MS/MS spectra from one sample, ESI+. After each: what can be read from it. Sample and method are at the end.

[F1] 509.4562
(509.457,100) precursor
(95.086,63) C7H11+
(81.070,50) C6H9+
(109.101,45) C8H13+
(83.086,32) C6H11+
(85.101,25) C6H13+
(123.117,23) C9H15+
(97.101,21) C7H13+
(111.117,6) C8H15+
(137.132,5) C10H17+
ID: Ion formula probably C32H61O4+. Estimated probability 0.81. Eluted at 327 s.

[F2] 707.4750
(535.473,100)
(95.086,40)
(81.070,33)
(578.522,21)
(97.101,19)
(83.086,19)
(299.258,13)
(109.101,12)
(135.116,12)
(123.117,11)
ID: By mass alone: 135.116 C10H15+, 123.117 C9H15+, 109.101 C8H13+, 97.101 C7H13+, 95.086 C7H11+, 83.086 C6H11+, 81.070 C6H9+. Candidate ion formulas, none certain: C40H67O10+, score 0.40. Eluted at 328 s.

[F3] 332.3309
(332.331,100) precursor
(91.054,44) C7H7+
(240.269,26) C16H34N+ (loss of C7H8)
(136.112,4) C9H14N+ (loss of C14H28)
ID: [M]+ of C23H42N; a weak lead is Benzyl-dimethyl-tetradecylammonium, CCCCCCCCCCCCCC[N+](C)(C)Cc1ccccc1 or something close to it. Likely class: Benzene and substituted derivatives. Estimated probability 0.54. Eluted at 328 s.
Chance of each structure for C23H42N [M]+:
- Benzyl-dimethyl-tetradecylammonium, CCCCCCCCCCCCCC[N+](C)(C)Cc1ccccc1, p=0.54
- other, p=0.46

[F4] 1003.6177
(314.196,100) C16H28NO5+
(172.133,86) C9H18NO2+
(200.128,66) C10H18NO3+
(357.239,34)
(385.233,26)
(556.359,21) C28H50N3O8+
(485.285,10)
(698.423,8) C35H60N3O11+
(186.113,8) C9H16NO3+
(154.123,7) C9H16NO+
ID: Likely formula C48H83N5O16 ([M+NH4]+, ion C48H87N6O16+). Estimated probability 0.81. Eluted at 329 s.
Chance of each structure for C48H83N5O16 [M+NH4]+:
- CC(C)CC(OC(=O)C(NC(=O)C(O)C(C)C)C(C)C)C(=O)NC(C)C(=O)OC(C(=O)NC(C(=O)OC(CC(C)C)C(=O)NC(C)C(=O)OC(C(=O)NC(C(=O)O)C(C)C)C(C)C)C(C)C)C(C)C (in silico), p=0.15
- other, p=0.85

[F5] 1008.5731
(1008.574,100) precursor
(425.225,25)
(354.188,19)
(624.345,17)
(525.278,16)
(407.218,13) C21H31N2O6+
(809.452,13)
(435.211,11)
(308.146,11)
(909.503,6)
ID: Likely formula C48H83N5O16 ([M+Na]+, ion C48H83N5NaO16+). This ion alone may not settle the call. Estimated probability 0.75. Eluted at 329 s.

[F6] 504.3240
(375.172,100) C21H28O4P+ (loss of C8H19N)
(319.109,45) C17H20O4P+ (loss of C12H27N)
(431.234,44) C25H36O4P+ (loss of C4H11N)
(487.297,23) C29H44O4P+ (loss of NH3)
(263.047,23) C13H12O4P+
ID: [M+NH4]+ of C29H43O4P; best candidate, uncertain: CC(C)(C)c1cc2c(c(C(C)(C)C)c1)OP(=O)(O)Oc1c(cc(C(C)(C)C)cc1C(C)(C)C)C2. Estimated probability 0.63. Eluted at 334 s.
Chance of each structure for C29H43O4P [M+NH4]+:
- CC(C)(C)c1cc2c(c(C(C)(C)C)c1)OP(=O)(O)Oc1c(cc(C(C)(C)C)cc1C(C)(C)C)C2, p=0.63
- other, p=0.37

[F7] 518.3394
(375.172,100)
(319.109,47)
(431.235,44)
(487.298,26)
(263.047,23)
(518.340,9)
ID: Mass differences fit CH5N to 487.298. Candidate ion formulas, none certain: C30H49NO4P+, score 0.37. Eluted at 334 s.

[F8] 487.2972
(375.172,100) C21H28O4P+ (loss of C8H16)
(319.109,51) C17H20O4P+ (loss of C12H24)
(263.047,44) C13H12O4P+
(431.235,20) C25H36O4P+ (loss of C4H8)
ID: [M+H]+ of C29H43O4P; best candidate, uncertain: CC(C)(C)c1cc2c(c(C(C)(C)C)c1)OP(=O)(O)Oc1c(cc(C(C)(C)C)cc1C(C)(C)C)C2. Likely class: Organic phosphoric acids and derivatives. Estimated probability 0.54. Eluted at 335 s.
Chance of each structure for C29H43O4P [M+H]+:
- CC(C)(C)c1cc2c(c(C(C)(C)C)c1)OP(=O)(O)Oc1c(cc(C(C)(C)C)cc1C(C)(C)C)C2, p=0.54
- CC(C)(C)c1ccc2c(C(C)(C)C)c1Cc1c(C(C)(C)C)ccc(c1C(C)(C)C)OP(=O)(O)O2, p=0.04
- COP1(=O)Oc2c(cc(C(C)(C)C)cc2C(C)(C)C)-c2cc(C(C)(C)C)cc(C(C)(C)C)c2O1, p=0.04
- CC(C)(C)c1cc2c(c(C(C)(C)C)c1)Cc1c(cc(C(C)(C)C)cc1C(C)(C)C)OP(=O)(O)O2, p=0.04
- other, p=0.34

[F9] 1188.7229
(357.238,100)
(172.133,90) C9H18NO2+
(186.113,87) C9H16NO3+
(499.302,52)
(158.118,52) C8H16NO2+
(286.165,41) C14H24NO5+
(385.234,24)
(314.196,17)
(154.123,16) C9H16NO+
(339.228,13) C18H31N2O4+
ID: Likely formula C57H98N6O19 ([M+NH4]+, ion C57H102N7O19+). Likely class: Peptidomimetics. Estimated probability 0.83. Eluted at 335 s.
Chance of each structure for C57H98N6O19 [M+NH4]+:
- CC(C)CC(O)C(=O)NC(C)C(=O)OC(C(=O)NC(C(=O)OC(CC(C)C)C(=O)NC(C)C(=O)OC(C(=O)NC(C(=O)OC(CC(C)C)C(=O)NC(C)C(=O)OC(C(=O)NC(C(=O)O)C(C)C)C(C)C)C(C)C)C(C)C)C(C)C)C(C)C, p=0.14
- CC(C)CC(OC(=O)C(NC(=O)C(O)C(C)C)C(C)C)C(=O)NC(C)C(=O)OC(C(=O)NC(C(=O)OC(CC(C)C)C(=O)NC(C)C(=O)OC(C(=O)NC(C(=O)OC(CC(C)C)C(=O)NC(C)C(=O)O)C(C)C)C(C)C)C(C)C)C(C)C, p=0.11
- CC(C)CC(OC(=O)C(N)C(C)C)C(=O)NC(C)C(=O)OC(C(=O)NC(C(=O)OC(CC(C)C)C(=O)NC(C)C(=O)OC(C(=O)NC(C(=O)OC(CC(C)C)C(=O)NC(C)C(=O)OC(C(=O)O)C(C)C)C(C)C)C(C)C)C(C)C)C(C)C, p=0.04
- other, p=0.71

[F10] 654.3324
(581.243,100) C29H43O8P2+ (loss of C4H11N)
(637.306,78) C33H51O8P2+ (loss of NH3)
(525.180,47) C25H35O8P2+ (loss of C8H19N)
(337.024,46) C11H15O8P2+
(393.086,25) C15H23O8P2+
(469.117,15) C21H27O8P2+ (loss of C12H27N)
(147.117,14) C11H15+
(83.049,11) C5H7O+
(239.047,8) C11H12O4P+
(413.056,4) C17H19O8P2+
ID: [M+NH4]+ of C33H50O8P2; best candidate, uncertain: CC(C)(C)c1ccc(OP2(=O)OCC3(CO2)COP(=O)(Oc2ccc(C(C)(C)C)cc2C(C)(C)C)OC3)c(C(C)(C)C)c1. Likely class: Organic phosphoric acids and derivatives. Estimated probability 0.66. Eluted at 337 s.
Chance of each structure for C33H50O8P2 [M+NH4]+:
- CC(C)(C)c1ccc(OP2(=O)OCC3(CO2)COP(=O)(Oc2ccc(C(C)(C)C)cc2C(C)(C)C)OC3)c(C(C)(C)C)c1, p=0.66
- other, p=0.34

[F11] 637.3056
(581.244,100) C29H43O8P2+ (loss of C4H8)
(525.180,49) C25H35O8P2+ (loss of C8H16)
(337.024,49) C11H15O8P2+
(496.444,37)
(637.309,26) precursor
(393.085,25) C15H23O8P2+
(83.049,16) C5H7O+
(239.047,13) C11H12O4P+
(147.117,13) C11H15+
(469.118,11) C21H27O8P2+ (loss of C12H24)
ID: [M+H]+ of C33H50O8P2; best candidate, uncertain: CC(C)(C)c1ccc(OP2(=O)OCC3(CO2)COP(=O)(Oc2ccc(C(C)(C)C)cc2C(C)(C)C)OC3)c(C(C)(C)C)c1. Estimated probability 0.62. Eluted at 338 s.
Chance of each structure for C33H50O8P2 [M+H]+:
- CC(C)(C)c1ccc(OP2(=O)OCC3(CO2)COP(=O)(Oc2ccc(C(C)(C)C)cc2C(C)(C)C)OC3)c(C(C)(C)C)c1, p=0.62
- other, p=0.38

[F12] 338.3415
(338.342,100) precursor
(97.101,52) C7H13+
(83.086,49) C6H11+
(321.315,39) C22H41O+ (loss of NH3)
(135.117,35) C10H15+
(95.086,34) C7H11+
(303.304,30) C22H39+ (loss of H2O + NH3)
(81.070,28) C6H9+
(111.117,23) C8H15+
(149.133,22) C11H17+ (loss of C11H27NO)
ID: Likely formula C22H43NO ([M+H]+, ion C22H44NO+). Likely class: Fatty Acyls. Estimated probability 0.98. Eluted at 338 s.

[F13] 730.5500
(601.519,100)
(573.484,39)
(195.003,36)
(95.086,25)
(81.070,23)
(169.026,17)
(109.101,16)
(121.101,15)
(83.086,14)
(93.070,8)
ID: By mass alone: 121.101 C9H13+, 109.101 C8H13+, 95.086 C7H11+, 93.070 C7H9+, 83.086 C6H11+, 81.070 C6H9+. Eluted at 340 s.

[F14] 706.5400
(577.518,100) C37H69O4+ (loss of CH8NO4P)
(95.086,27) C7H11+
(81.070,24) C6H9+
(109.101,5) C8H13+
(169.026,5) C4H10O5P+
(286.019,5)
(85.101,5) C6H13+
(314.812,5)
(97.101,5) C7H13+
(500.049,5)
ID: Likely formula C38H73O8P ([M+NH4]+, ion C38H77NO8P+). Estimated probability 0.75. Eluted at 342 s.
Chance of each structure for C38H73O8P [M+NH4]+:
- CCCCCCCCC=CCCCCCCCC(=O)OC(COC(=O)CCCCCCCCCCCCCCC)COP(=O)(O)OC, p=0.30
- CCCCCCCCCC=CCCCCCCCC(=O)OC(COC(=O)CCCCCCCCCCCCCC)COP(=O)(O)OC, p=0.04
- CCCCCCCC=CCCCCCCCC(=O)OC(COC(=O)CCCCCCCCCCCCCCCC)COP(=O)(O)OC, p=0.03
- CCCCCCCCC=CCCCCCCCCCC(=O)OC(COC(=O)CCCCCCCCCCCCC)COP(=O)(O)OC, p=0.03
- CCCCCCCCC=CCCCCCCCC(=O)OCC(COP(=O)(O)OC)OC(=O)CCCCCCCCCCCCCCC (in silico), p=0.03
- other, p=0.57

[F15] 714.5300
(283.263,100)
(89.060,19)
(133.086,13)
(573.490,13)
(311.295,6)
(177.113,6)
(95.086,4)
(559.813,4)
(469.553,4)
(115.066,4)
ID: By mass alone: 89.060 C4H9O2+. Possible markers: 89.060 (polyethylene glycol unit). Candidate ion formulas, none certain: C36H77NO10P+, score 0.22. Eluted at 345 s.

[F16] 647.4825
(81.070,100) C6H9+
(225.091,59) C15H13O2+
(95.086,51) C7H11+
(109.101,36) C8H13+
(107.086,35) C8H11+
(187.076,34) C12H11O2+
(121.101,31) C9H13+
(251.107,22) C17H15O2+
(183.081,18) C13H11O+
(123.117,17) C9H15+
ID: Ion formula probably C46H63O2+. Estimated probability 0.58. Eluted at 346 s.

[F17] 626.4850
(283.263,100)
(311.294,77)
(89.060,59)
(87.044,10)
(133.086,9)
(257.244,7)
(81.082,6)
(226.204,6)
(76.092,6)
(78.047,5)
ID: By mass alone: 133.086 C6H13O3+, 89.060 C4H9O2+, 87.044 C4H7O2+. Possible markers: 89.060 (polyethylene glycol unit). Eluted at 346 s.

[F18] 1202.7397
(314.196,100) C16H28NO5+
(172.133,79) C9H18NO2+
(200.128,70) C10H18NO3+
(357.239,35)
(385.234,23)
(556.359,18)
(485.285,11)
(186.113,7) C9H16NO3+
(698.421,7)
(154.123,7) C9H16NO+
ID: Ion formula probably C58H104N7O19+. Estimated probability 0.61. Eluted at 346 s.
Chance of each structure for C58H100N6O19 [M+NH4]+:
- COC(=O)C(C)NC(=O)C(CC(C)C)OC(=O)C(NC(=O)C(OC(=O)C(C)NC(=O)C(CC(C)C)OC(=O)C(NC(=O)C(OC(=O)C(C)NC(=O)C(CC(C)C)OC(=O)C(NC(=O)C(O)C(C)C)C(C)C)C(C)C)C(C)C)C(C)C)C(C)C (in silico), p=0.14
- other, p=0.86

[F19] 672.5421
(537.488,100) C34H65O4+ (loss of C4H9NO4)
(95.086,62) C7H11+
(413.290,55) C23H41O6+
(399.275,54) C22H39O6+
(81.070,52) C6H9+
(299.258,49) C18H35O3+
(109.101,37) C8H13+
(101.023,36) C4H5O3+
(313.273,36) C19H37O3+
(175.060,34) C7H11O5+
ID: Ion formula probably C38H74NO8+. Eluted at 347 s.

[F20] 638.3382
(223.052,100) C11H12O3P+
(509.186,96) C25H35O7P2+ (loss of C8H19N)
(621.310,87) C33H51O7P2+ (loss of NH3)
(279.114,50) C15H20O3P+
(565.246,50) C29H43O7P2+ (loss of C4H11N)
(453.122,41) C21H27O7P2+ (loss of C12H27N)
(271.206,32) C19H27O+
(335.177,22) C19H28O3P+
(215.143,16) C15H19O+
(241.063,13) C11H14O4P+
ID: [M+NH4]+ of C33H50O7P2; best candidate, uncertain: CC(C)(C)c1ccc(OP2OCC3(CO2)COP(=O)(Oc2ccc(C(C)(C)C)cc2C(C)(C)C)OC3)c(C(C)(C)C)c1. Estimated probability 0.53. Eluted at 352 s.
Chance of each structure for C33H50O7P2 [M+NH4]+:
- CC(C)(C)c1ccc(OP2OCC3(CO2)COP(=O)(Oc2ccc(C(C)(C)C)cc2C(C)(C)C)OC3)c(C(C)(C)C)c1, p=0.53
- other, p=0.47

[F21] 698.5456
(311.294,100) C20H39O2+
(563.505,15)
(95.086,11) C7H11+
(89.060,11) C4H9O2+
(427.302,9)
(327.290,7) C20H39O3+
(81.070,7) C6H9+
(399.274,7)
(109.101,6) C8H13+
(299.257,6)
ID: [M+NH4]+ of C36H72O11; a weak lead is CCCCCCCCCCCCCCCCCC(=O)OCCOCCOCCOCCOCCOCCOCCOCCOCCO or something close to it. Estimated probability 0.59. Eluted at 357 s.
Chance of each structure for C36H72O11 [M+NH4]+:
- CCCCCCCCCCCCCCCCCC(=O)OCCOCCOCCOCCOCCOCCOCCOCCOCCO, p=0.59
- other, p=0.41

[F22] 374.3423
(105.070,100) C8H9+
(122.097,67) C8H12N+
(374.343,59) precursor
(356.847,7)
(352.758,6)
(81.942,4)
ID: [M+H]+ of C25H43NO; a weak lead is CCCCCCCCCCCCCCCCC(=O)NCCc1ccccc1 or something close to it. This structure is predicted, not taken from a compound database. Likely class: Fatty Acyls. Estimated probability 0.51. Eluted at 359 s.
Chance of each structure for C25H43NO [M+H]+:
- CCCCCCCCCCCCCCCCC(=O)NCCc1ccccc1 (in silico), p=0.51
- other, p=0.49

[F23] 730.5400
(601.520,100) C39H69O4+ (loss of CH8NO4P)
(573.488,65) C37H65O4+ (loss of C3H12NO4P)
(81.070,33) C6H9+
(95.086,26) C7H11+
(97.101,12) C7H13+
(169.026,12) C4H10O5P+
(195.003,11)
(79.054,10) C6H7+
(121.102,8) C9H13+
(91.915,8)
ID: Ion formula probably C40H77NO8P+. Estimated probability 0.55. Eluted at 361 s.

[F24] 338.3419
(338.342,100) precursor
(97.101,81) C7H13+
(83.086,80) C6H11+
(95.086,57) C7H11+
(81.070,47) C6H9+
(135.117,46) C10H15+
(321.315,43) C22H41O+ (loss of NH3)
(111.117,41) C8H15+
(109.101,38) C8H13+
(303.303,35)
ID: Likely formula C22H43NO ([M+H]+, ion C22H44NO+). Likely class: Fatty Acyls. Estimated probability 0.97. Eluted at 370 s.

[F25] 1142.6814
(172.133,100) C9H18NO2+
(186.113,74) C9H16NO3+
(314.196,69) C16H28NO5+
(286.165,63) C14H24NO5+
(357.239,61)
(200.128,47) C10H18NO3+
(158.117,45) C8H16NO2+
(144.102,40) C7H14NO2+
(329.208,38)
(154.123,31) C9H16NO+
ID: [M+NH4]+ of C55H92N6O18; a weak lead is CC(C)CC1OC(=O)C(C)NC(=O)C(C(C)C)OC(=O)C(C)NC(=O)C(CC(C)C)OC(=O)C(C(C)C)NC(=O)C(C(C)C)OC(=O)C(C)NC(=O)C(CC(C)C)OC(=O)C(C(C)C)NC(=O)C(C(C)C)OC(=O)C(C)NC1=O or something close to it. Estimated probability 0.50. Eluted at 378 s.
Chance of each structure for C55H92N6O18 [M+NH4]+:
- CC(C)CC1OC(=O)C(C)NC(=O)C(C(C)C)OC(=O)C(C)NC(=O)C(CC(C)C)OC(=O)C(C(C)C)NC(=O)C(C(C)C)OC(=O)C(C)NC(=O)C(CC(C)C)OC(=O)C(C(C)C)NC(=O)C(C(C)C)OC(=O)C(C)NC1=O, p=0.08
- CC(C)CC1OC(=O)C(C(C)C)NC(=O)C(C)OC(=O)C(C)NC(=O)C(CC(C)C)OC(=O)C(C(C)C)NC(=O)C(C(C)C)OC(=O)C(C)NC(=O)C(CC(C)C)OC(=O)C(C(C)C)NC(=O)C(C(C)C)OC(=O)C(C)NC1=O, p=0.06
- other, p=0.86

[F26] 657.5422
(370.259,100) C20H36NO5+
(270.243,89) C16H32NO2+
(494.457,57) C31H60NO3+ (loss of C6H13NO4)
(252.233,9) C16H30NO+
(388.270,5) C20H38NO6+
(288.252,3)
ID: Ion formula probably C37H73N2O7+. Estimated probability 0.57. Eluted at 380 s.

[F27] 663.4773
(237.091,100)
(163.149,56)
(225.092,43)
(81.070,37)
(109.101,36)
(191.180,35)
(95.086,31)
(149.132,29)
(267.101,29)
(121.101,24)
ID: Candidate ion formulas, none certain: C46H63O3+, score 0.55. If right, neutral C46H62O3, [M+H]+. Assuming C46H63O3+: fragment formulas: 267.101 C17H15O3+, 237.091 C16H13O2+, 225.092 C15H13O2+, 191.180 C14H23+, 163.149 C12H19+, 149.132 C11H17+, 121.101 C9H13+, 109.101 C8H13+, 95.086 C7H11+, 81.070 C6H9+. Eluted at 381 s.

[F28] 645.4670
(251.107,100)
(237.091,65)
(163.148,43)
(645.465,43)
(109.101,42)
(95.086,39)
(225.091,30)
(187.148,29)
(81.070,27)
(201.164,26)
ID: Candidate ion formulas, none certain: C46H61O2+, score 0.57. If right, neutral C46H60O2, [M+H]+. Assuming C46H61O2+: fragments: 251.107 C17H15O2+, 237.091 C16H13O2+, 225.091 C15H13O2+, 201.164 C15H21+, 187.148 C14H19+, 163.148 C12H19+, 109.101 C8H13+, 95.086 C7H11+, 81.070 C6H9+. Eluted at 382 s.

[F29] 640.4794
(371.243,100) C20H35O6+
(271.226,69) C16H31O3+
(175.060,39) C7H11O5+
(95.086,31) C7H11+
(505.426,31) C32H57O4+ (loss of C4H9NO4)
(101.023,30) C4H5O3+
(81.070,10) C6H9+
(217.196,10) C16H25+
(97.101,8) C7H13+
(83.086,7) C6H11+
ID: Ion formula probably C36H66NO8+. Eluted at 383 s.

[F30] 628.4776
(493.426,100) C31H57O4+ (loss of C4H9NO4)
(371.242,75) C20H35O6+
(397.259,51) C22H37O6+
(109.101,43) C8H13+
(95.086,38) C7H11+
(271.226,36) C16H31O3+
(123.117,33) C9H15+
(81.070,33) C6H9+
(175.060,29) C7H11O5+
(257.212,29) C15H29O3+
ID: Likely formula C35H62O8 ([M+NH4]+, ion C35H66NO8+). Likely class: Glycerolipids. Estimated probability 0.96. Eluted at 385 s.

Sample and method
Organism: Bacillus cereus
MS platform: Q Exactive
Preparation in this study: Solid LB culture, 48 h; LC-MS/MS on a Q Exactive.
Study design: Bacillus cereus AH187 wild type and mutant strains were grown on solid LB medium for 48 h. The design compares mutants with the wild type by untargeted mass spectrometry.
Sample metadata: time: 48 h; medium: LB agar; strain: AH187
Project: Baccereus
